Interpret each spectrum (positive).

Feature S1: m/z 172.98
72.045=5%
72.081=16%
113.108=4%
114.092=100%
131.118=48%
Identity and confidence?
Likely inorganic or metal-containing ion. This scan alone may not settle the call. RT 0.3 min.

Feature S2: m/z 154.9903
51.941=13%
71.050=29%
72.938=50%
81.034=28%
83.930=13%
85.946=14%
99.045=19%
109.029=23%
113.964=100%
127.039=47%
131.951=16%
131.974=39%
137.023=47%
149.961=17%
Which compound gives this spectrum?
Likely inorganic or metal-containing ion. RT 0.3 min.

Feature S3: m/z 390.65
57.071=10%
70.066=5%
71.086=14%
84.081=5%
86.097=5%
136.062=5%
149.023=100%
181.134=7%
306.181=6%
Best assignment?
Fragments with one fitting formula: 86.097 C5H12N+, 84.081 C5H10N+, 71.086 C5H11+. No confident formula. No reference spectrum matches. RT 0.4 min.

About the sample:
Sample origin: Penicillium sp.
Acquired on: Q-Exactive Plus
Preparation in this study: Q-Exactive Plus, data-dependent MS2, positive mode.
Medium: potato dextrose broth, SPE-depleted
Method: Q-Exactive Plus, ddMS2, positive mode
Project: Penicillium sp SPE DepletedMedia
Repository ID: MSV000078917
